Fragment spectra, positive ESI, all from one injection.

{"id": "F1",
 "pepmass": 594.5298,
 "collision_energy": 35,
 "peak_list": [[89.059, 100], [133.086, 62], [87.044, 23, "C4H7O2+"], [85.101, 18, "C6H13+"], [177.112, 17], [134.089, 17], [594.527, 15, "C33H72NO7+ (precursor)"], [117.090, 13, "C6H13O2+"], [90.063, 10], [559.318, 9]]}
ID: Ion C33H72NO7+, likely [M+NH4]+ of C33H68O7; structure open. Likely class: Organooxygen compounds. (p = 0.89) The spectrum may be mixed. Retention 251 s.
Ranked candidates for C33H68O7 [M+NH4]+: CCCCCCCCCCCCCCCCCCCCCOCCOCCOCCOCCOCCOCCO (in silico), p=0.20; not listed, p=0.80

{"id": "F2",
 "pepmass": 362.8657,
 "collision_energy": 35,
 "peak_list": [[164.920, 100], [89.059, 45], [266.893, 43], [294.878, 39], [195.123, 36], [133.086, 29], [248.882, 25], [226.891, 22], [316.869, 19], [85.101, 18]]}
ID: Likely inorganic or metal-containing ion. (p = 0.80) The spectrum may be mixed. Retention 254 s.

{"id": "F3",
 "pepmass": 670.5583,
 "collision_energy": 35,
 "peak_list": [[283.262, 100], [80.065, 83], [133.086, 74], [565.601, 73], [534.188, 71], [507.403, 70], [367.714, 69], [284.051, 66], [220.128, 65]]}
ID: Tentative composition C39H76NO7+. A better scan would help confirm this. Much of the strong signal is not assigned to this ion. Retention 262 s.

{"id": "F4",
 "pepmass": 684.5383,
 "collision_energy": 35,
 "peak_list": [[133.086, 100], [89.059, 94], [667.535, 87, "C39H73NO7+•"], [341.341, 34, "C22H45O2+"], [85.101, 32, "C6H13+"], [177.112, 31], [240.038, 25], [327.176, 25], [306.101, 24], [646.923, 23]]}
ID: Tentative composition C39H74NO8+. A better scan would help confirm this. (p = 0.72) The spectrum may be mixed. Retention 244 s.

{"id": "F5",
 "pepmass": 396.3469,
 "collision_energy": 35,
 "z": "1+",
 "peak_list": [[130.086, 100, "C6H12NO2+"], [70.065, 70, "C4H8N+"], [396.347, 21, "C24H46NO3+ (precursor)"], [127.160, 9], [124.920, 8], [307.064, 8], [202.873, 7], [112.097, 7], [89.060, 7]]}
ID: Tentative composition C24H46NO3+. (p = 0.74). Retention 248 s.

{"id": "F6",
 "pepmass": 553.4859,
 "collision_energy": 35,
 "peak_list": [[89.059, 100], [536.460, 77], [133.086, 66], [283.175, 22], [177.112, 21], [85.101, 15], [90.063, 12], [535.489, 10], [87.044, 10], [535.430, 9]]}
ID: Tentatively CCCCCCCCCCCCCCCCCCOCCOCCOCCOCCOCCOCCO or a related isomer (C30H62O7, [M+NH4]+). Likely class: Organooxygen compounds. The selected precursor is its M+1 isotope peak. (p = 0.65) The spectrum may be mixed. Retention 255 s.

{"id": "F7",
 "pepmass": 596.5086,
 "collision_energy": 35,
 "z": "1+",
 "peak_list": [[89.059, 100], [580.485, 69], [133.086, 55], [177.112, 27], [327.200, 17, "C14H31O8+"], [85.101, 16, "C6H13+"], [87.044, 11, "C4H7O2+"], [386.372, 11], [134.089, 9], [178.115, 9]]}
ID: Tentatively CCCCCCCCCCCCCCCCCCOCCOCCOCCOCCOCCOCCOCCO or a related isomer (C32H66O8, [M+NH4]+). Likely class: Organooxygen compounds. (p = 0.51). Retention 248 s.
Ranked candidates for C32H66O8 [M+NH4]+: CCCCCCCCCCCCCCCCCCOCCOCCOCCOCCOCCOCCOCCO, p=0.32; not listed, p=0.68

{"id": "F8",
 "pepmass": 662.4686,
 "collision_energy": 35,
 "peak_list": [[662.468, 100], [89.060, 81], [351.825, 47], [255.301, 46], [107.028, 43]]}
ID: Tentative composition C31H68NO13+. A better scan would help confirm this. Retention 245 s.

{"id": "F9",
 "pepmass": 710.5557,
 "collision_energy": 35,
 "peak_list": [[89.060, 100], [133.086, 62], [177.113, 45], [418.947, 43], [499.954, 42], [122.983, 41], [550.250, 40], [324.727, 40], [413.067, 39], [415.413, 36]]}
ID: Tentative composition C41H76NO8+. Much of the strong signal is not assigned to this ion. Retention 241 s.

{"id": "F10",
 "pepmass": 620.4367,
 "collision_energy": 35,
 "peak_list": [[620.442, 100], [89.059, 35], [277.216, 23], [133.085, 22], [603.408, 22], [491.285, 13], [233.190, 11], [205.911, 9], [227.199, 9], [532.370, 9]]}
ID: Precursor loses NH3 to 603.408. Tentative formulas, best first: C32H62NO10+ 0.78. Top candidate: [M+NH4]+ of C32H58O10. Assuming C32H62NO10+: main product ions: 603.408 C32H59O10+, 491.285 C24H43O10+, 277.216 C18H29O2+, 233.190 C16H25O+, 227.199 C14H27O2+, 89.059 C4H9O2+. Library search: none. Retention 256 s.

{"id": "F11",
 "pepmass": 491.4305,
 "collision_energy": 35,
 "peak_list": [[89.059, 100], [133.086, 48], [177.112, 33], [71.085, 23, "C5H11+"], [85.101, 16, "C6H13+"], [87.044, 12, "C4H7O2+"], [406.932, 11], [191.038, 11], [113.151, 10], [73.028, 10, "C3H5O2+"]]}
ID: Tentative composition C28H59O6+. A better scan would help confirm this. (p = 0.74) The spectrum may be mixed. Retention 246 s.
Ranked candidates for C28H58O6 [M+H]+: 2-[2-[2-[2-(2-octadecoxyethoxy)ethoxy]ethoxy]ethoxy]ethanol, CCCCCCCCCCCCCCCCCCOCCOCCOCCOCCOCCO, p=0.20; CCCCCCCCCCCCCCCCCCOCC(COCCOCCOCCO)OC, p=0.04; not listed, p=0.76

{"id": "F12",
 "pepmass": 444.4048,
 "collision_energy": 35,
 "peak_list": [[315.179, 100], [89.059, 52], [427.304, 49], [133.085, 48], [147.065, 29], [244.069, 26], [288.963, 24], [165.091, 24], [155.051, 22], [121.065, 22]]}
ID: Tentative composition C26H54NO4+. This spectrum alone may not be enough to confirm it. The spectrum may be mixed. Retention 258 s.

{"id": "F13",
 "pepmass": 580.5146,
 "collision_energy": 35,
 "peak_list": [[133.086, 100], [89.059, 99], [535.455, 24, "C30H63O7+ (loss of C2H7N)"], [87.044, 23, "C4H7O2+"], [177.112, 23], [580.514, 21, "C32H70NO7+ (precursor)"], [283.173, 20, "C12H27O7+"], [89.100, 14], [283.786, 14], [267.265, 13]]}
ID: Ion C32H70NO7+, likely [M+NH4]+ of C32H66O7; structure open. (p = 0.81) The spectrum may be mixed. Retention 261 s.
Ranked candidates for C32H66O7 [M+NH4]+: CCCCCCCCCCCCCCCCCCCCOCCOCCOCCOCCOCCOCCO (in silico), p=0.16; CCCCCCCCCCCCCCCCCCOCCOCCOCCOCCOCCOCCOCC, p=0.03; not listed, p=0.81

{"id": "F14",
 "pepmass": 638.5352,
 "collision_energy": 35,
 "peak_list": [[89.059, 100], [133.086, 63], [87.044, 25, "C4H7O2+"], [117.091, 21, "C6H13O2+"], [85.101, 18, "C6H13+"], [177.112, 16], [155.099, 16], [333.652, 14], [79.054, 14, "C6H7+"], [92.926, 13]]}
ID: Tentative composition C38H72NO6+. (p = 0.50) The spectrum may be mixed. Retention 243 s.

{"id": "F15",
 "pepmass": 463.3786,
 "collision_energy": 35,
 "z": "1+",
 "peak_list": [[445.367, 100, "C29H49O3+ (loss of H2O)"], [179.070, 42, "C10H11O3+"], [137.059, 28, "C8H9O2+"], [417.373, 11, "C28H49O2+ (loss of CH2O2)"], [125.059, 9, "C7H9O2+"], [399.362, 7, "C28H47O+ (loss of CH2O2 + H2O)"], [151.075, 5, "C9H11O2+"], [161.059, 4], [403.358, 3]]}
ID: Tentative composition C29H51O4+. (p = 0.67). Retention 245 s.
Ranked candidates for C29H50O4 [M+H]+: Alpha-Tocospiro A, CC(=O)C1(O)C(C)=C(C)C(=O)C12CCC(C)(CCCC(C)CCCC(C)CCCC(C)C)O2, p=0.16; CC(=O)C12OC(C)(CCCC(C)CCCC(C)CCCC(C)C)CCC1(O)C(=O)C(C)=C2C, p=0.12; CC1=C(CCC(C)(O)CCCC(C)CCCC(C)CCCC(C)C)C(=O)C2(C)OC2(C)C1=O, p=0.05; 6-henicosyl-2,4-dihydroxy-3-methylbenzoic acid, CCCCCCCCCCCCCCCCCCCCCc1cc(O)c(C)c(O)c1C(=O)O, p=0.05; not listed, p=0.62

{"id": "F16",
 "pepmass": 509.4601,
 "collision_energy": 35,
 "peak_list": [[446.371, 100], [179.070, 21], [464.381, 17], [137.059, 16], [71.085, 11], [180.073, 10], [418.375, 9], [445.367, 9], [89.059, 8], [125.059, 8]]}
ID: By mass alone: 125.059 C7H9O2+, 89.059 C4H9O2+, 71.085 C5H11+. No formula scored well. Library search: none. The spectrum may be mixed. Retention 247 s.

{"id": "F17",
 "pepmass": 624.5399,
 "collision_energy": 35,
 "peak_list": [[89.059, 100], [85.101, 70, "C6H13+"], [133.086, 64], [299.294, 54, "C19H39O2+"], [117.091, 47, "C6H13O2+"], [177.112, 43], [241.252, 23, "C16H33O+"], [607.514, 18, "C34H71O8+ (loss of NH3)"], [97.101, 16, "C7H13+"], [624.541, 13, "C34H74NO8+ (precursor)"]]}
ID: Ion C34H74NO8+, likely [M+NH4]+ of C34H70O8; structure open. Likely class: Organooxygen compounds. (p = 0.87) The spectrum may be mixed. Retention 261 s.

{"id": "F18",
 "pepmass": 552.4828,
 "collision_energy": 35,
 "peak_list": [[535.456, 100, "C30H63O7+ (loss of NH3)"], [89.059, 82], [133.085, 60], [283.174, 39, "C12H27O7+"], [177.112, 27], [85.101, 16, "C6H13+"], [341.341, 13], [278.247, 11, "C18H32NO+"], [534.487, 8], [385.369, 6]]}
ID: Tentatively CCCCCCCCCCCCCCCCCCOCCOCCOCCOCCOCCOCCO or a related isomer (C30H62O7, [M+NH4]+). Likely class: Organooxygen compounds. (p = 0.69). Retention 257 s.
Ranked candidates for C30H62O7 [M+NH4]+: CCCCCCCCCCCCCCCCCCOCCOCCOCCOCCOCCOCCO, p=0.69; not listed, p=0.31

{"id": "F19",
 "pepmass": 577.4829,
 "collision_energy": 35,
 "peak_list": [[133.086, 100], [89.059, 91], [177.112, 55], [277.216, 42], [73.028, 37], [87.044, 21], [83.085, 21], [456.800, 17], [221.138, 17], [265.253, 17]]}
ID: By mass alone: 89.059 C4H9O2+, 87.044 C4H7O2+, 83.085 C6H11+, 73.028 C3H5O2+. No formula scored well. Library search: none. The spectrum may be mixed. Retention 255 s.

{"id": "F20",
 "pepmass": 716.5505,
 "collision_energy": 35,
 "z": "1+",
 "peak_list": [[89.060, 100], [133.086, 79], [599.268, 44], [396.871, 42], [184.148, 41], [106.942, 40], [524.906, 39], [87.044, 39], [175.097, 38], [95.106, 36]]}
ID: Ion C36H78NO12+, likely [M+NH4]+ of C36H74O12; structure open. Much of the strong signal is not assigned to this ion. The spectrum may be mixed. Retention 257 s.

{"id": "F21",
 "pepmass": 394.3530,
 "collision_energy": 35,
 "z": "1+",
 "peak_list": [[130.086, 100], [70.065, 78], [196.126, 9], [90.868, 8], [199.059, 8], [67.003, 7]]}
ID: By mass alone: 130.086 C6H12NO2+, 70.065 C4H8N+. No formula scored well. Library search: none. Retention 251 s.

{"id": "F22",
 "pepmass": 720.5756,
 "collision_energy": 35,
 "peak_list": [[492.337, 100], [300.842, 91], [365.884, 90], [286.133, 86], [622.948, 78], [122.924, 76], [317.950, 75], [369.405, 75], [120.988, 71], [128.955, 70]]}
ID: Tentative composition C43H78NO7+. A better scan would help confirm this. Much of the strong signal is not assigned to this ion. Retention 248 s.

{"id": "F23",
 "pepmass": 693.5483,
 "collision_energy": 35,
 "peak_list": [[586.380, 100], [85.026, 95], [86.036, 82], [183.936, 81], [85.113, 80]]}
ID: Tentative composition C39H73N4O6+. A better scan would help confirm this. Retention 258 s.

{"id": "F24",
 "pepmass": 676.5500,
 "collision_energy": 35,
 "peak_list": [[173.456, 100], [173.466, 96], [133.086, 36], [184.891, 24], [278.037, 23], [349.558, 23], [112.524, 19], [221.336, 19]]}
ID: Tentative composition C41H74NO6+. A better scan would help confirm this. Much of the strong signal is not assigned to this ion. Retention 254 s.

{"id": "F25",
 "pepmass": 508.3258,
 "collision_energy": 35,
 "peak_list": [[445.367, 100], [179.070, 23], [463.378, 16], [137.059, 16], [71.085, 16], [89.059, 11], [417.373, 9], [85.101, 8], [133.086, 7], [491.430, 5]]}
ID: By mass alone: 89.059 C4H9O2+, 85.101 C6H13+, 71.085 C5H11+. No formula scored well. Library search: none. Retention 251 s.

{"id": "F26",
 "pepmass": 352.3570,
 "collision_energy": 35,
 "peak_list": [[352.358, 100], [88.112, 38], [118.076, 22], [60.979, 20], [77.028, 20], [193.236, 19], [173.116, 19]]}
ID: Tentative composition C23H46NO+. Retention 242 s.

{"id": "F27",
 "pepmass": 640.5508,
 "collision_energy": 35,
 "peak_list": [[89.059, 100], [133.086, 65], [177.112, 49], [277.216, 34, "C18H29O2+"], [85.101, 31, "C6H13+"], [390.821, 22], [299.328, 22], [119.843, 20], [108.061, 19], [246.083, 19]]}
ID: Tentative composition C38H74NO6+. (p = 0.56). Retention 250 s.

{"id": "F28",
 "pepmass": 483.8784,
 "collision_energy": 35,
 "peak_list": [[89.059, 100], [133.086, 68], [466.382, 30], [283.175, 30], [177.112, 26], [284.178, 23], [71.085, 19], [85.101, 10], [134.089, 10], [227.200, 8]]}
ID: By mass alone: 89.059 C4H9O2+, 85.101 C6H13+, 71.085 C5H11+. No formula scored well. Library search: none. The spectrum may be mixed. Retention 255 s.

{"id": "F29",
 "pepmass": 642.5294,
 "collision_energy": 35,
 "peak_list": [[89.059, 100], [133.086, 98], [177.112, 43], [507.403, 37], [479.373, 34], [103.039, 32, "C4H7O3+"], [313.271, 30], [241.217, 29], [429.234, 28], [87.044, 24, "C4H7O2+"]]}
ID: Tentative composition C37H72NO7+. (p = 0.56). Retention 259 s.

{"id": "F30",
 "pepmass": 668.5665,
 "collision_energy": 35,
 "peak_list": [[89.059, 100], [133.085, 68], [85.101, 25, "C6H13+"], [87.044, 19, "C4H7O2+"], [117.090, 18, "C6H13O2+"], [177.112, 16], [134.089, 14], [308.704, 9], [346.216, 8], [298.761, 8]]}
ID: Ion C36H78NO9+, likely [M+NH4]+ of C36H74O9; structure open. Likely class: Organooxygen compounds. (p = 0.83) The spectrum may be mixed. Retention 248 s.
Ranked candidates for C36H74O9 [M+NH4]+: CCCCCCCCCCOCCOCCOCCOCCOCCOCCOCCOCCOCCCCCCCCCC, p=0.26; CCCCCCCCCCCCCCCCCCCCOCCOCCOCCOCCOCCOCCOCCOCCO (in silico), p=0.07; not listed, p=0.67

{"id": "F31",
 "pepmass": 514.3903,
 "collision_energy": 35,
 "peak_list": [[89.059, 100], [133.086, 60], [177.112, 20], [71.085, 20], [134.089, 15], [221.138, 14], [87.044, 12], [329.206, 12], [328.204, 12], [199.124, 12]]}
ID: By mass alone: 89.059 C4H9O2+, 87.044 C4H7O2+, 71.085 C5H11+. No formula scored well. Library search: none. The spectrum may be mixed. Retention 250 s.

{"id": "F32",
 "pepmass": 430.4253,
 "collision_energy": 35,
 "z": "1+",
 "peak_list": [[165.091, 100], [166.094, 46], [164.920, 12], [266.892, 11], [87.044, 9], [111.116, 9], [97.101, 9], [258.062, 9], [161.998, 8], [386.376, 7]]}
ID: By mass alone: 111.116 C8H15+, 97.101 C7H13+, 87.044 C4H7O2+. No formula scored well. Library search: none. Retention 244 s.

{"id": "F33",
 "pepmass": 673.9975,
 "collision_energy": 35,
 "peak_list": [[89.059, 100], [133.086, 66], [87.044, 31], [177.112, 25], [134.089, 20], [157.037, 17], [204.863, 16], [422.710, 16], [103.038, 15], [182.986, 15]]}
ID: By mass alone: 103.038 C4H7O3+, 89.059 C4H9O2+, 87.044 C4H7O2+. No formula scored well. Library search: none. The spectrum may be mixed. Retention 251 s.

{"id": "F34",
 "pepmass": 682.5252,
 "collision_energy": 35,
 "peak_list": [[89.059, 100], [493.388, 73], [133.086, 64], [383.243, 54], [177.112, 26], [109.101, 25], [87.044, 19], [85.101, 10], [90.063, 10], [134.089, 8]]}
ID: By mass alone: 109.101 C8H13+, 89.059 C4H9O2+, 87.044 C4H7O2+, 85.101 C6H13+. No formula scored well. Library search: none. The spectrum may be mixed. Retention 242 s.

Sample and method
Organism: Homo sapiens
Instrument: Obitrap ID-X Tribrid
This injection: clinical group: deceased body donor; decomposition stage: Fresh; time: 2-10 days (fresh, pre-placement); method: reversed-phase C18, positive ESI, lipidomics; material: tibial bone
Study: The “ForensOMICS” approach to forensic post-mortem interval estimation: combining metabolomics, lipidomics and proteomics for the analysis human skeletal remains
